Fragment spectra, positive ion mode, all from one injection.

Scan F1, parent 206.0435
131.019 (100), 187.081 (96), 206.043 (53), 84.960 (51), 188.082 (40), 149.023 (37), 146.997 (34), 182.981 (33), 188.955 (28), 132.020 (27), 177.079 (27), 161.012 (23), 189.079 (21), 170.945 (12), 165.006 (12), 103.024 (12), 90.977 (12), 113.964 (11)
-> Unassigned. Retention time: 1.3 min.

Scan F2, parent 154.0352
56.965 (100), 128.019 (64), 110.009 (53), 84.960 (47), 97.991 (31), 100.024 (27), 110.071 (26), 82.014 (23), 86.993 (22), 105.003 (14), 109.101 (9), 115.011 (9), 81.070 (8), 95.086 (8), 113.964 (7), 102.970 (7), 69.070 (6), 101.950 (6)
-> Unassigned. Retention time: 1.3 min.

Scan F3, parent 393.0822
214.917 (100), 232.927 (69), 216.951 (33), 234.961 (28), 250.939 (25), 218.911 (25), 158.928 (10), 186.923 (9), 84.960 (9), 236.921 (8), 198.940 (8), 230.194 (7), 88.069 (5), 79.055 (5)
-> Likely inorganic or metal-containing ion. Confidence 0.80. Retention time: 1.3 min.

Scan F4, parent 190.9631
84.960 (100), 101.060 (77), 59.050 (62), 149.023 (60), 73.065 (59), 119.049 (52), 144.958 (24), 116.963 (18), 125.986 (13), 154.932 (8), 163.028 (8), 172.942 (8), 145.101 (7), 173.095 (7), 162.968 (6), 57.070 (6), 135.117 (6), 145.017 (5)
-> Mass differences fit CH2O2 to 144.958, C2H2O3 to 116.963. Retention time: 2.2 min.

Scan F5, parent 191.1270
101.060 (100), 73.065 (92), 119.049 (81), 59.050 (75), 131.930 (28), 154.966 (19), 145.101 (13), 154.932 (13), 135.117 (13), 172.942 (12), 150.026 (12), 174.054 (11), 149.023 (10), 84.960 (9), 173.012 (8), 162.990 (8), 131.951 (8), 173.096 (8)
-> Likely formula C9H18O4 ([M+H]+, ion C9H19O4+). Confidence 0.89. Retention time: 2.3 min.
Fragment ions: 59.050 = C3H7O+ | 73.065 = C4H9O+ | 101.060 = C5H9O2+ (loss of C4H10O2)

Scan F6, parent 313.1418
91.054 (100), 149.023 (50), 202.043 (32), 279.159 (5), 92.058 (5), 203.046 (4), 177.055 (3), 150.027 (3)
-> Likely Benzyl butyl phthalate, CCCCOC(=O)c1ccccc1C(=O)OCc1ccccc1 or a close isomer (C19H20O4, [M+H]+). Confidence 0.71. Retention time: 4.0 min.
Structure candidates for C19H20O4 [M+H]+, most likely first: 0.71 Benzyl butyl phthalate, CCCCOC(=O)c1ccccc1C(=O)OCc1ccccc1 | 0.29 something else
Fragment ions: 91.054 = C7H7+ | 149.023 = C8H5O3+

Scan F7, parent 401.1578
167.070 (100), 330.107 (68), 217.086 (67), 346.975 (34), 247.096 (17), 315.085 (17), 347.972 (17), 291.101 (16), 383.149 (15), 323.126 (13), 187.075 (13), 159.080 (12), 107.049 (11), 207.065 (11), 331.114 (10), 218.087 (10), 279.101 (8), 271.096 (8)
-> Composition C22H25O7+; not identified further. Class: Furanoid lignans. Confidence 0.99. Retention time: 7.8 min.
Structure candidates for C22H26O8 [M+H-H2O]+, most likely first: 0.30 syringaresinol, COc1cc(C2OCC3C(c4cc(OC)c(O)c(OC)c4)OCC23)cc(OC)c1O | 0.70 something else
Fragment ions: 107.049 = C7H7O+ | 159.080 = C11H11O+ | 167.070 = C9H11O3+ | 187.075 = C12H11O2+ | 207.065 = C11H11O4+ | 217.086 = C13H13O3+ | 247.096 = C14H15O4+ | 271.096 = C16H15O4+ | 279.101 = C18H15O3+ | 291.101 = C19H15O3+ | 315.085 = C17H15O6+ (loss of C5H10O) | 323.126 = C20H19O4+ (loss of C2H6O3) | 383.149 = C22H23O6+ (loss of H2O)

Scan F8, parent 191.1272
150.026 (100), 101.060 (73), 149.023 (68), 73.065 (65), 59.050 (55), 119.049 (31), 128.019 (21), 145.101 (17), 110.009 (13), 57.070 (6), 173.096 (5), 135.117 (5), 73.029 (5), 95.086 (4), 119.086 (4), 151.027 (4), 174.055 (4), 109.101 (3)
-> Likely formula C9H18O4 ([M+H]+, ion C9H19O4+). Some main peaks are unassigned, so the spectrum may be mixed. Retention time: 8.2 min.

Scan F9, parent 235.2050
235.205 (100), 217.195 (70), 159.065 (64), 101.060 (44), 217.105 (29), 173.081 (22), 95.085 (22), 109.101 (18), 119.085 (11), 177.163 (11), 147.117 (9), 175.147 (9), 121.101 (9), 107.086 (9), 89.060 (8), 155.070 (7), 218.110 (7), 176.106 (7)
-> Tentative composition C16H27O+. Retention time: 8.3 min.

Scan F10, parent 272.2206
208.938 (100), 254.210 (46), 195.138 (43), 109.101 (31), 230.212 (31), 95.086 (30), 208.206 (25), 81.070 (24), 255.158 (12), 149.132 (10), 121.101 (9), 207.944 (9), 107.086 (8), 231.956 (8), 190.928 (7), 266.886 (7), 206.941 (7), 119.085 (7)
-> Composition C15H30NO3+; not identified further. Confidence 0.97. Retention time: 8.9 min.
Fragment ions: 81.070 = C6H9+ | 95.086 = C7H11+ | 107.086 = C8H11+ | 109.101 = C8H13+ | 119.085 = C9H11+ | 121.101 = C9H13+ | 149.132 = C11H17+ | 195.138 = C12H19O2+ (loss of C3H11NO) | 208.206 = C14H26N+ (loss of CH2O2 + H2O) | 230.212 = C13H28NO2+ (loss of C2H2O) | 254.210 = C15H28NO2+ (loss of H2O)

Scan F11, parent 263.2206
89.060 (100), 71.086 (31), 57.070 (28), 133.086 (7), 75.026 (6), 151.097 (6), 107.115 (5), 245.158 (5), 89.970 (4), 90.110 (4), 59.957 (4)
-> Tentatively 2-[2-(2-octoxyethoxy)ethoxy]ethanol, CCCCCCCCOCCOCCOCCO (C14H30O4, [M+H]+). Confidence 0.69. Retention time: 9.0 min.
Structure candidates for C14H30O4 [M+H]+, most likely first: 0.69 2-[2-(2-octoxyethoxy)ethoxy]ethanol, CCCCCCCCOCCOCCOCCO | 0.04 2-[2-[2-(2-ethylhexoxy)ethoxy]ethoxy]ethanol, CCCCC(CC)COCCOCCOCCO | 0.27 something else
Fragment ions: 57.070 = C4H9+ | 71.086 = C5H11+ | 151.097 = C6H15O4+

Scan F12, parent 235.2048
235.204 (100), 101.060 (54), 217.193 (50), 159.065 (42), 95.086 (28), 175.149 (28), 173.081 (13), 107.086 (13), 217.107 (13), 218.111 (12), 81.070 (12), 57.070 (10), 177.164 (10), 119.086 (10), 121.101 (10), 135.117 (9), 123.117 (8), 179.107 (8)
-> Tentative composition C16H27O+. Retention time: 9.3 min.

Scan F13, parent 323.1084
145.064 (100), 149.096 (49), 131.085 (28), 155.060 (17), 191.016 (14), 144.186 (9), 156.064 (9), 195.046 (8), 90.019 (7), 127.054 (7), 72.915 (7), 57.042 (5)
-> By mass alone: 131.085 C10H11+, 127.054 C10H7+. Retention time: 10.3 min.

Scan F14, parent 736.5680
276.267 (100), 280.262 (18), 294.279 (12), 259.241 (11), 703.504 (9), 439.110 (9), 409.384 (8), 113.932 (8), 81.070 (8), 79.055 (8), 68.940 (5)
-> Tentative composition C43H78NO8+. Confidence 0.82. Retention time: 12.0 min.
Fragment ions: 79.055 = C6H7+ | 81.070 = C6H9+ | 259.241 = C19H31+ | 276.267 = C19H34N+ | 280.262 = C18H34NO+ | 294.279 = C19H36NO+ | 409.384 = C30H49+

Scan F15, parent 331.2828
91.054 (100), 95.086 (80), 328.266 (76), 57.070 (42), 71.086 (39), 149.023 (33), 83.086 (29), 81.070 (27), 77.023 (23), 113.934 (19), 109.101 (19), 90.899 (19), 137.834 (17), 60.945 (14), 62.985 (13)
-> Tentative composition C19H39O4+. Confidence 0.89. Retention time: 12.5 min.
Fragment ions: 57.070 = C4H9+ | 71.086 = C5H11+ | 77.023 = C2H5O3+ | 81.070 = C6H9+ | 83.086 = C6H11+ | 91.054 = C7H7+ | 95.086 = C7H11+ | 109.101 = C8H13+

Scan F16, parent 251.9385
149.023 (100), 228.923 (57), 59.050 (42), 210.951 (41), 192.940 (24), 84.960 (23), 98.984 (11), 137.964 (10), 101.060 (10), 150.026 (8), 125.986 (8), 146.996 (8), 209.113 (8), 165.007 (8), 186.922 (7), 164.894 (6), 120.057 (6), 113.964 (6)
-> No annotation. Retention time: 14.3 min.

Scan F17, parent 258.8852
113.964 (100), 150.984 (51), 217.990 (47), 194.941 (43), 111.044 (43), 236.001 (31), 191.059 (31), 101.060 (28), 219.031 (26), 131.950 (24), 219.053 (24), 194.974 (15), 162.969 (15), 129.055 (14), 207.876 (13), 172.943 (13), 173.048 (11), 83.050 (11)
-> Likely inorganic or metal-containing ion. Confidence 0.80. Retention time: 15.0 min.

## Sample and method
Organisms in the study include: Bacteria, Fungi
MS platform: Q Exactive Plus
Material: building material coupon swab
Setting: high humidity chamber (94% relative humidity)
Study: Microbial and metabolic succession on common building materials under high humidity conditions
